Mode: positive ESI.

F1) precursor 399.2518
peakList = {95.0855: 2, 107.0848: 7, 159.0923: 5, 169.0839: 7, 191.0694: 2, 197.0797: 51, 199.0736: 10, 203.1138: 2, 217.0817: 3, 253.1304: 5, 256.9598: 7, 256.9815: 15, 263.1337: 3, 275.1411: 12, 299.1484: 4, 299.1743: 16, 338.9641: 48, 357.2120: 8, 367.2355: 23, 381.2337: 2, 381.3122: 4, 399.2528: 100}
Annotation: Ion formula probably C18H40O7P+. A better scan would help confirm this. RT 10.1 min.

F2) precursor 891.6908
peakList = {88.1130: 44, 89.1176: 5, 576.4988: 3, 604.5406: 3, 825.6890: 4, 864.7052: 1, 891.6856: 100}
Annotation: Ion formula probably C55H96KO6+. This ion alone may not settle the call. RT 10.1 min.

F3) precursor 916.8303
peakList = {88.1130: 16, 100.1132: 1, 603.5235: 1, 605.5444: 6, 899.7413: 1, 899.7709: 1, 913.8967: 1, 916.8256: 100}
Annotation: Ion formula C58H110NO6+; adduct and structure open. A better scan would help confirm this. Confidence 0.97. RT 10.3 min.

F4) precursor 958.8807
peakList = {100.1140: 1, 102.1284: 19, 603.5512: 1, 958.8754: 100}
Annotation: Ion formula probably C61H116NO6+. Confidence 0.78. RT 10.5 min.

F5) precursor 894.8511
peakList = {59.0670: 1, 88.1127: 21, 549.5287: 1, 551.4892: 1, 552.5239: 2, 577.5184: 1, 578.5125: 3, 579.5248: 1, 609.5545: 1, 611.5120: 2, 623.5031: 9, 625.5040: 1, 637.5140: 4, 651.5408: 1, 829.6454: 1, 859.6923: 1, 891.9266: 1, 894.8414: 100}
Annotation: Ion formula C56H112NO6+; adduct and structure open. A better scan would help confirm this. Confidence 0.91. RT 10.6 min.

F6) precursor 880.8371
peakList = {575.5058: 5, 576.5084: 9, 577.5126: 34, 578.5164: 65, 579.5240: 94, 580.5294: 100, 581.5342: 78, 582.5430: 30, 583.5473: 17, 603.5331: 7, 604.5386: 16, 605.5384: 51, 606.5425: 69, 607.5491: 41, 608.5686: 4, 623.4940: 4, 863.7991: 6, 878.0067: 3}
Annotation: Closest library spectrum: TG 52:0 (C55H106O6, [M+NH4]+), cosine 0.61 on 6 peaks; too weak to name it. RT 10.7 min.

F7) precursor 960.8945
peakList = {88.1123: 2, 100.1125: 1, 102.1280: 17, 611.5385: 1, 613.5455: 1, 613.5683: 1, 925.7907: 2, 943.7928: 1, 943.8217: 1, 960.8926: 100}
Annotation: Ion formula probably C61H118NO6+. Confidence 0.83. RT 10.7 min.

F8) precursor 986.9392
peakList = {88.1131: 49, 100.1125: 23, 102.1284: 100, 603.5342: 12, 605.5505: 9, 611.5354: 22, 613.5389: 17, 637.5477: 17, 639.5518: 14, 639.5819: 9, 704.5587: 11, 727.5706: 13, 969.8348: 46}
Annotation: Fragments with one fitting formula: 102.1284 C6H16N+, 100.1125 C6H14N+, 88.1131 C5H14N+. RT 10.7 min.

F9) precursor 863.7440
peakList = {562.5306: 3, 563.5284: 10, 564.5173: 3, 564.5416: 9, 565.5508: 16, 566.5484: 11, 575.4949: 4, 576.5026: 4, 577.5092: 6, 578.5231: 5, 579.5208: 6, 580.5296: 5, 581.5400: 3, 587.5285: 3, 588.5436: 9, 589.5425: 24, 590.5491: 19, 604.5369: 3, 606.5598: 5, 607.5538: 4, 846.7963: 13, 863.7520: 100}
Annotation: Ion formula probably C55H100NaO5+. This ion alone may not settle the call. RT 10.8 min.

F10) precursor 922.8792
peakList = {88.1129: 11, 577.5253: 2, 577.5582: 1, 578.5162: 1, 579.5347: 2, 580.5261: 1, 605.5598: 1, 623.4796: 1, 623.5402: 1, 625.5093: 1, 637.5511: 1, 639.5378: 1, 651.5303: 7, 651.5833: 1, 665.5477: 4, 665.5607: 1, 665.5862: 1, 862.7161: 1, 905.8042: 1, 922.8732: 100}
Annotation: Ion formula probably C58H116NO6+. RT 10.8 min.

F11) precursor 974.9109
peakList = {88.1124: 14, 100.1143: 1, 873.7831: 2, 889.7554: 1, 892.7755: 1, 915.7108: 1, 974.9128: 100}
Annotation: Ion formula probably C62H120NO6+. A better scan would help confirm this. Confidence 0.83. RT 10.9 min.

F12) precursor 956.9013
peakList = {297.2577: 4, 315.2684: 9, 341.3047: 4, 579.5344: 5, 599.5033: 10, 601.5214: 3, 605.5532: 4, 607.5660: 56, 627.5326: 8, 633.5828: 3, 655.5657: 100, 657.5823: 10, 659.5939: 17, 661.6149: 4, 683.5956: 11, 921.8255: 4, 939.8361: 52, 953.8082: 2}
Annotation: Ion formula probably C62H118NO5+. RT 11.0 min.

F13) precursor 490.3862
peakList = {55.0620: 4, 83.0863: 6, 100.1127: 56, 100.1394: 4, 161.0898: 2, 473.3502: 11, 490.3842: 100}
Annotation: Candidate ion formulas, none certain: C30H52NO4+ 0.15. Fragments with one fitting formula: 100.1127 C6H14N+, 83.0863 C6H11+. RT 11.0 min.

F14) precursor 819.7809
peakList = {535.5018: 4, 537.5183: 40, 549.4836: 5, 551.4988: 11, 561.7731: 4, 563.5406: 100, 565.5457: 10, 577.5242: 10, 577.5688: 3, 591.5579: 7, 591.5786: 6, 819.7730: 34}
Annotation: Ion formula probably C53H103O5+. This ion alone may not settle the call. Confidence 0.70. RT 11.0 min.
Fragment ions: 549.4836 = C35H65O4+ | 563.5406 = C37H71O3+ | 819.7730 = precursor

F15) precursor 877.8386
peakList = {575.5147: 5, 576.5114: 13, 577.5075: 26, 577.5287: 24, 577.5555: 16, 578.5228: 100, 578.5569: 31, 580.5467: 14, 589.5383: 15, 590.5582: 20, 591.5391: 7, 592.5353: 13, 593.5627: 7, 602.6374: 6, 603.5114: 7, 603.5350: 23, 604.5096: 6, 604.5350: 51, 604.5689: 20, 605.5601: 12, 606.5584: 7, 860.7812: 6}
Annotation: Ion formula probably C56H110NO5+. What was isolated is the M+1 isotope of that ion. Confidence 0.60. RT 11.0 min.

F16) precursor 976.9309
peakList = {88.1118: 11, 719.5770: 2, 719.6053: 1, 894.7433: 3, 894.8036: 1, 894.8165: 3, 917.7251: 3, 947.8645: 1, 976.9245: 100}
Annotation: Ion formula probably C62H122NO6+. A better scan would help confirm this. RT 11.1 min.

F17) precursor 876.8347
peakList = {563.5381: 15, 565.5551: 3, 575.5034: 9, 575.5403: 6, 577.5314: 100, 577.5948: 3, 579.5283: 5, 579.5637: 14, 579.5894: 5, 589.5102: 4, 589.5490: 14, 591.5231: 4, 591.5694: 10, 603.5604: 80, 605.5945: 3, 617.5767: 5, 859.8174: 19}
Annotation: Ion formula probably C56H110NO5+. A better scan would help confirm this. RT 11.1 min.

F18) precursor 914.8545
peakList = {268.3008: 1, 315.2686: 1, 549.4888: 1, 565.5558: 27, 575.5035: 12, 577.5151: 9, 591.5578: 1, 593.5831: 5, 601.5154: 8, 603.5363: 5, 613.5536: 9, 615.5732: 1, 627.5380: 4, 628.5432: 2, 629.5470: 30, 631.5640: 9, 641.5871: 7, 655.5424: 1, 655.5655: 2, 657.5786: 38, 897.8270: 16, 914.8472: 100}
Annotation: C59H112NO5+; most likely C59H108O5 as [M+NH4]+. No structure assigned. Confidence 0.90. RT 11.2 min.
Fragment ions: 565.5558 = C37H73O3+ | 575.5035 = C37H67O4+ | 577.5151 = C37H69O4+ | 593.5831 = C39H77O3+ | 601.5154 = C39H69O4+ | 603.5363 = C39H71O4+ | 613.5536 = C41H73O3+ | 629.5470 = C41H73O4+ | 631.5640 = C41H75O4+ | 641.5871 = C43H77O3+ | 657.5786 = C43H77O4+ | 897.8270 = C59H109O5+ (loss of NH3) | 914.8472 = precursor

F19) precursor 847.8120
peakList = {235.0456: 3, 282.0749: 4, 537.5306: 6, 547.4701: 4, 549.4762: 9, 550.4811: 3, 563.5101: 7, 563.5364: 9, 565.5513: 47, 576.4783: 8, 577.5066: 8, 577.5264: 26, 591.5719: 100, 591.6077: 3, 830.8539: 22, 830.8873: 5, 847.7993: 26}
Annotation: Ion formula probably C55H107O5+. RT 11.3 min.
Fragment ions: 563.5364 = C37H71O3+ | 565.5513 = C37H73O3+ | 591.5719 = C39H75O3+

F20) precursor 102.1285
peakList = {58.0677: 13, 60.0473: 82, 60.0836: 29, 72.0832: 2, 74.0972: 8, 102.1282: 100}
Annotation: Ion formula probably C6H16N+. Some main peaks are unassigned, so the spectrum may be mixed. RT 11.3 min.

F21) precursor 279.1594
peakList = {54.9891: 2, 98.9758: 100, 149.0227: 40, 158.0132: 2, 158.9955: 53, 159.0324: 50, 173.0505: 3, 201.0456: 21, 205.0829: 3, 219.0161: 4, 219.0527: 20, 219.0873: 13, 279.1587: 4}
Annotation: Reads as calcium adduct ion (CaC10H27N2O4+). Confidence 0.73. RT 11.3 min.

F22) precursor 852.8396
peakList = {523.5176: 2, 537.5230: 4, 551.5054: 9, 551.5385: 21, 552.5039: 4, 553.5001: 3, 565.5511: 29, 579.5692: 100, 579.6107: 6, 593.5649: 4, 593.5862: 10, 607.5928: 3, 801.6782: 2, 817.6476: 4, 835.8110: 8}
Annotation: C54H110NO5+; most likely C54H106O5 as [M+NH4]+. No structure assigned. Confidence 0.80. RT 11.3 min.
Fragment ions: 537.5230 = C35H69O3+ | 551.5385 = C36H71O3+ | 565.5511 = C37H73O3+ | 579.5692 = C38H75O3+ | 579.6107 = C39H79O2+ | 593.5862 = C39H77O3+ | 835.8110 = C54H107O5+ (loss of NH3)

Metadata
Organism or sample type: Homo sapiens
This injection: material: plasma
Title: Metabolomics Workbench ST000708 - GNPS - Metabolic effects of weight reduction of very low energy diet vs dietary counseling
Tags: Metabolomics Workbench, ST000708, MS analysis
